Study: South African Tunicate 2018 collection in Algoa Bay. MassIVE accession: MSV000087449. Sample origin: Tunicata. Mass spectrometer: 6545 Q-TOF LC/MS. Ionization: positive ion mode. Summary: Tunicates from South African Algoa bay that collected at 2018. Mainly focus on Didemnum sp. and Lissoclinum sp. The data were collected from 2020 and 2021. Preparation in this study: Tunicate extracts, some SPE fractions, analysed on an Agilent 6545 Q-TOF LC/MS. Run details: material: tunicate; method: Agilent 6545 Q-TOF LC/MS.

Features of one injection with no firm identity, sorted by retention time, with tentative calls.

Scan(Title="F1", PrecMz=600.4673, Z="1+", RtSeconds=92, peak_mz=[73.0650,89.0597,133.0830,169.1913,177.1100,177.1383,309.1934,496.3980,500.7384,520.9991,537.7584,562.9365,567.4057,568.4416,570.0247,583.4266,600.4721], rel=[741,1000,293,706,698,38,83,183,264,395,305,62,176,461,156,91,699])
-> Mass differences fit CH4O to 568.4416. By mass alone: 89.0597 C4H9O2+, 73.0650 C4H9O+. Often a marker: 89.0597 (polyethylene glycol unit); isomers are possible. Formula: undetermined. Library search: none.

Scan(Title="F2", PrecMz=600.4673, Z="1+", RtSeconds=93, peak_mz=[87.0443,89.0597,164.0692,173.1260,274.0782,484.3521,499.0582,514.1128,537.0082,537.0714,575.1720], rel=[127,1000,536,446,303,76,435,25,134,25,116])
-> [M+NH4]+ of C30H62O10; a weak lead is Polidocanol, CCCCCCCCCCCCOCCOCCOCCOCCOCCOCCOCCOCCOCCO or something close to it.

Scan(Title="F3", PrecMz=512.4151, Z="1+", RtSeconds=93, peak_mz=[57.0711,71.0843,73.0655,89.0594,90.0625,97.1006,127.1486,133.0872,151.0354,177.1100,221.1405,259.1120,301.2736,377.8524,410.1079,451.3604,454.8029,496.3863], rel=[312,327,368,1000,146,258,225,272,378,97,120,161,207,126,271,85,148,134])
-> Ion C26H58NO8+, likely [M+NH4]+ of C26H54O8; structure open.

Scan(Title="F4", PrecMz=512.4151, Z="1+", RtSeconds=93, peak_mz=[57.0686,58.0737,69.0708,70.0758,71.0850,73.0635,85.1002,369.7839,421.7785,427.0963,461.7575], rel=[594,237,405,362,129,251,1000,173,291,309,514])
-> Tentative composition C26H58NO8+.

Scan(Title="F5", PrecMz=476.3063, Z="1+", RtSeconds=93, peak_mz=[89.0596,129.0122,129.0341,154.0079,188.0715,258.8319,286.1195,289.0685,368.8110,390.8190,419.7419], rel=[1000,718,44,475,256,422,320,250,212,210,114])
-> Tentative composition C20H46NO11+. Some main peaks are unassigned, so the spectrum may be mixed.

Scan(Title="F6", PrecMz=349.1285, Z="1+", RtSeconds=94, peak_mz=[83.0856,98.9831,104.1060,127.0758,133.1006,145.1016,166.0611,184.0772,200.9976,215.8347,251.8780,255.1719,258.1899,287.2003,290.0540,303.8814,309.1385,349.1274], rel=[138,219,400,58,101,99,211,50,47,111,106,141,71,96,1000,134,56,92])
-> Mass differences fit C3H9N to 290.0540. By mass alone: 145.1016 C11H13+, 133.1006 C10H13+, 127.0758 C7H11O2+, 83.0856 C6H11+. Formula: undetermined. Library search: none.

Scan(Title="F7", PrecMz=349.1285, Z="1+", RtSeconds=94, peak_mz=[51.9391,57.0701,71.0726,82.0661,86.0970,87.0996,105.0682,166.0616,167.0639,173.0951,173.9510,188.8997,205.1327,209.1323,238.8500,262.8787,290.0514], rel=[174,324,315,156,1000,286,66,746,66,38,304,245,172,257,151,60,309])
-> By mass alone: 86.0970 C5H12N+, 57.0701 C4H9+. Often a marker: 86.0970 (leucine or isoleucine immonium); isomers are possible. Formula: undetermined. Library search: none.

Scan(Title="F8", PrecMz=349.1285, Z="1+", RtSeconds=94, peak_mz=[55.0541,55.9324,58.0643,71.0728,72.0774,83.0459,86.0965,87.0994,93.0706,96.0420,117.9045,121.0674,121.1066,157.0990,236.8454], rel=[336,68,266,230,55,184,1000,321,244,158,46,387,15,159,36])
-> By mass alone: 93.0706 C7H9+, 86.0965 C5H12N+, 58.0643 C3H8N+, 55.0541 C4H7+. Often a marker: 86.0965 (leucine or isoleucine immonium); isomers are possible. Formula: undetermined. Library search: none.

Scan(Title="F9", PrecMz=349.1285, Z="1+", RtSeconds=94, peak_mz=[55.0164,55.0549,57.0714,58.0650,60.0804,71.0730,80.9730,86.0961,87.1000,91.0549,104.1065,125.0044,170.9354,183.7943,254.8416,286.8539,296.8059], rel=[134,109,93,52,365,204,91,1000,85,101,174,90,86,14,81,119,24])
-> By mass alone: 104.1065 C5H14NO+, 91.0549 C7H7+, 86.0961 C5H12N+, 60.0804 C3H10N+, 58.0650 C3H8N+, 55.0549 C4H7+. Often a marker: 104.1065 (choline), 86.0961 (leucine or isoleucine immonium); isomers are possible. Formula: undetermined. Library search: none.

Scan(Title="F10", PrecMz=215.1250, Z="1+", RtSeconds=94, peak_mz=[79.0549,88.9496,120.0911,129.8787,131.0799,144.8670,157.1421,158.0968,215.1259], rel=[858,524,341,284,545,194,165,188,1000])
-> Formula: undetermined. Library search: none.

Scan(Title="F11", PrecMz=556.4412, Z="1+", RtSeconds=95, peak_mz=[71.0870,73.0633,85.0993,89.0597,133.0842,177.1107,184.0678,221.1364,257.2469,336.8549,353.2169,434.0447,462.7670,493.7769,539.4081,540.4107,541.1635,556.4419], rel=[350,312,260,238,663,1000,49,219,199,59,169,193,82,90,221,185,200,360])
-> The ion is C28H62NO9+.

Scan(Title="F12", PrecMz=512.4151, Z="1+", RtSeconds=95, peak_mz=[57.0713,58.0724,89.0598,128.1497,133.0853,149.0542,177.1126,195.0854,258.2491,301.0780,402.8869,422.7914,495.3846,496.3987], rel=[453,93,566,330,1000,89,260,49,198,99,116,155,130,95], label=["","","C4H9O2+","","C6H13O3+","","C8H17O4+","C7H15O6+","","","","","",""])
-> Ion C26H58NO8+, likely [M+NH4]+ of C26H54O8; structure open. Estimated probability 0.73.
Chance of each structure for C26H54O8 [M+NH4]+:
- 38% Dodecylheptaglycol, CCCCCCCCCCCCOCCOCCOCCOCCOCCOCCOCCO
- 62% something else

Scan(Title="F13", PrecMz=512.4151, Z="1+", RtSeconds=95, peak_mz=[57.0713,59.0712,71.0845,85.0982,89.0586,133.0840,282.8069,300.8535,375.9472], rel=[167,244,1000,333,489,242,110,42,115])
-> The ion is C26H58NO8+. This scan alone may not settle the call.

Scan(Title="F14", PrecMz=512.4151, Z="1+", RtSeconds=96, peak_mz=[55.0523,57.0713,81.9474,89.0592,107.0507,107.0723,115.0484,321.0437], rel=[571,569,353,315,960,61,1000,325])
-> Tentative composition C26H58NO8+. Some main peaks are unassigned, so the spectrum may be mixed.

Scan(Title="F15", PrecMz=476.3063, Z="1+", RtSeconds=96, peak_mz=[89.0599,91.0745,131.0670,133.0857,313.2834,357.8009,412.7975,417.2537,417.3777,445.7923,459.2833,461.1464,470.7027,476.3075], rel=[781,84,69,1000,91,129,143,176,44,213,130,277,268,95], label=["C4H9O2+ (*CCOCCO)","C4H11O2+ (*CCOCCO)","","C6H13O3+ (*CCOCCOCCO)","","","","","","","","","","C20H46NO11+ precursor"])
-> Likely decaethylene glycol, OCCOCCOCCOCCOCCOCCOCCOCCOCCOCCO (C20H42O11, [M+NH4]+). Estimated probability 0.86.
Chance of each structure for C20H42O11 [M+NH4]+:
- 86% decaethylene glycol, OCCOCCOCCOCCOCCOCCOCCOCCOCCOCCO
- 3% COC(COCCOCCOCCOCCOCCOCCOCCOCCO)OC
- 11% something else

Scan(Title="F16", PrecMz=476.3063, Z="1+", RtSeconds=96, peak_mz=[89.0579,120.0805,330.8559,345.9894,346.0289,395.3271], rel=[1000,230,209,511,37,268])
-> Tentative composition C20H46NO11+. Some main peaks are unassigned, so the spectrum may be mixed.

Scan(Title="F17", PrecMz=432.2800, Z="1+", RtSeconds=96, peak_mz=[89.0594,119.0891,133.0864,136.0830,162.9443,175.0953,177.1111,231.1386,244.1275,286.1708,295.2216,368.8260,371.2282,372.7121,400.2573,415.2530,417.8174], rel=[1000,232,506,314,214,292,419,117,256,163,71,333,322,65,119,68,70], label=["C4H9O2+","","C6H13O3+","","","","C8H17O4+","C15H19O2+","","","","","C16H35O9+ (loss of C2H7NO)","","","C18H39O10+ (loss of NH3)",""])
-> Tentative composition C18H42NO10+. Estimated probability 0.55.

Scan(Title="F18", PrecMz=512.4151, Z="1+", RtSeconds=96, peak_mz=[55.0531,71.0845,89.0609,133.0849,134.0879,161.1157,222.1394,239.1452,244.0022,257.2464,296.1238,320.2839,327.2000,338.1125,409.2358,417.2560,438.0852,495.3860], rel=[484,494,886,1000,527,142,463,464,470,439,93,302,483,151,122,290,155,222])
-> Ion C26H58NO8+, likely [M+NH4]+ of C26H54O8; structure open.

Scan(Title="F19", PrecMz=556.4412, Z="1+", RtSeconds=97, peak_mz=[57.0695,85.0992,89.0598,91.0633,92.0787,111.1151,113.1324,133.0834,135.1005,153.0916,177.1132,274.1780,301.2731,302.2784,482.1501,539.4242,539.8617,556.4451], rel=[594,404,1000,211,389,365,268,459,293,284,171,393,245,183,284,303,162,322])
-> Ion C28H62NO9+, likely [M+NH4]+ of C28H58O9; structure open.

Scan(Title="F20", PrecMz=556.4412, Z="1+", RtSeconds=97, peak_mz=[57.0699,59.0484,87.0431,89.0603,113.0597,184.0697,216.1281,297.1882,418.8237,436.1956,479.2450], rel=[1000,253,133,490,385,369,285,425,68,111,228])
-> By mass alone: 113.0597 C6H9O2+, 89.0603 C4H9O2+, 59.0484 C3H7O+, 57.0699 C4H9+. Often a marker: 89.0603 (polyethylene glycol unit); isomers are possible. Formula: undetermined. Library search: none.

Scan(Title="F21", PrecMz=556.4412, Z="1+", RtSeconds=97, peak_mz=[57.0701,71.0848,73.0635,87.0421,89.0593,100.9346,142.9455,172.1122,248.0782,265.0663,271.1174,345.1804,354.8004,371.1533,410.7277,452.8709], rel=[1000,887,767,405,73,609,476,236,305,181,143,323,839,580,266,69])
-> The ion is C28H62NO9+.

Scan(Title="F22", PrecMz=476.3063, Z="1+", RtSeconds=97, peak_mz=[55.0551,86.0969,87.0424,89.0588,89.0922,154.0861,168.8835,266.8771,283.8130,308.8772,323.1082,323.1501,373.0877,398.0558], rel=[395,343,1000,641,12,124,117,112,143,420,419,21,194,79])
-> Tentative composition C20H46NO11+. Some main peaks are unassigned, so the spectrum may be mixed.

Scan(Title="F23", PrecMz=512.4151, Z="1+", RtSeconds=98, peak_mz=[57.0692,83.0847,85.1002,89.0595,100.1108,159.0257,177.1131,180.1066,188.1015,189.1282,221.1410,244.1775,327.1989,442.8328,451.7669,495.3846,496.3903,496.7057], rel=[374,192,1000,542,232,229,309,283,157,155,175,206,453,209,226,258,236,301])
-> Ion C26H58NO8+, likely [M+NH4]+ of C26H54O8; structure open.

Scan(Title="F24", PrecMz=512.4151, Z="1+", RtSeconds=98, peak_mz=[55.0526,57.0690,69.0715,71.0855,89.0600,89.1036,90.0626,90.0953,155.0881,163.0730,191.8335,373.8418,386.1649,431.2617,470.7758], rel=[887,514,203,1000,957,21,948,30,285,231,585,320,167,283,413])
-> Ion C26H58NO8+, likely [M+NH4]+ of C26H54O8; structure open. Some main peaks are unassigned, so the spectrum may be mixed.

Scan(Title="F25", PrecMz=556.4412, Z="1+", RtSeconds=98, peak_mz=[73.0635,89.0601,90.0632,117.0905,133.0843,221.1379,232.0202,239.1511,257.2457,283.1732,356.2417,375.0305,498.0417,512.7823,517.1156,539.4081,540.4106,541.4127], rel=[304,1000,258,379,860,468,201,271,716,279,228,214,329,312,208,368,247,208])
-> The ion is C28H62NO9+.
